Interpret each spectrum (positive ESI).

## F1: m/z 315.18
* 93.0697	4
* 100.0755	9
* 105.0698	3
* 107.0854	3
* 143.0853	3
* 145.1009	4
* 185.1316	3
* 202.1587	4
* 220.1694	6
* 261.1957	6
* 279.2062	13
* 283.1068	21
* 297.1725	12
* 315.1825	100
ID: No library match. No formula scored well. Low-mass fragments fit 107.0854 C8H11+, 105.0698 C8H9+, 100.0755 C5H10NO+, 93.0697 C7H9+. Retention 4.3 min.

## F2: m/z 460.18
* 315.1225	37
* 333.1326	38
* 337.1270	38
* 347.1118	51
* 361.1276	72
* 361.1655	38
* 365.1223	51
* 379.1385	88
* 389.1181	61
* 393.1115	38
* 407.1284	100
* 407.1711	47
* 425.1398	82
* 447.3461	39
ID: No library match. No formula scored well. Retention 4.3 min.

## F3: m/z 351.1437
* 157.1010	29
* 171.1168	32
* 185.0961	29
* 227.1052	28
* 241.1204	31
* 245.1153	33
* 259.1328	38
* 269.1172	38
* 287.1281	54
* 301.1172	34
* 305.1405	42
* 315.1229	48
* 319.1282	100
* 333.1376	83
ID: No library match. No formula scored well. Low-mass fragments fit 171.1168 C13H15+, 157.1010 C12H13+. Retention 4.3 min.

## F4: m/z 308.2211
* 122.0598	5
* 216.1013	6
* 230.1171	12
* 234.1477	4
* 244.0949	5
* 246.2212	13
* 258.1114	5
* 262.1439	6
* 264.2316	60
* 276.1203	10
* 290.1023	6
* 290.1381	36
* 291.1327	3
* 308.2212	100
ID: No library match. No formula scored well. Low-mass fragments fit 122.0598 C7H8NO+. Retention 4.3 min.

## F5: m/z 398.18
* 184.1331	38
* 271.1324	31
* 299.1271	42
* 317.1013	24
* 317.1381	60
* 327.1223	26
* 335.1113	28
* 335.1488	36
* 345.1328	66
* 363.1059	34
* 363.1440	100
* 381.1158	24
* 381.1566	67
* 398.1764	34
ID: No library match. No formula scored well. Retention 4.3 min.

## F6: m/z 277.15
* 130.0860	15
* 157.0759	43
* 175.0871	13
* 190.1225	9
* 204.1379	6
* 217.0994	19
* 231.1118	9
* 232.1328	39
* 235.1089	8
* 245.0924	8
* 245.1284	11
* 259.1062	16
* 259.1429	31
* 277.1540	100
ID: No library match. No formula scored well. Low-mass fragments fit 130.0860 C6H12NO2+. Retention 4.3 min.

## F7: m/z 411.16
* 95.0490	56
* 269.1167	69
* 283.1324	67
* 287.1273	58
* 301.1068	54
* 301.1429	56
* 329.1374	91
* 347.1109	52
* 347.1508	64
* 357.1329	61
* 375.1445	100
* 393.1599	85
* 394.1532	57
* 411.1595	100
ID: Likely metal adduct ion. (p = 0.66). Retention 4.4 min.

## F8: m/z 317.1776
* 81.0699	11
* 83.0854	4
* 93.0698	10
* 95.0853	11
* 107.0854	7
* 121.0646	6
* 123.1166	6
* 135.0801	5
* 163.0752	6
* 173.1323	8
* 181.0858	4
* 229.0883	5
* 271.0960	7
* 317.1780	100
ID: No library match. No formula scored well. Low-mass fragments fit 173.1323 C13H17+, 123.1166 C9H15+, 107.0854 C8H11+, 95.0853 C7H11+, 93.0698 C7H9+, 83.0854 C6H11+, 81.0699 C6H9+. Retention 4.4 min.
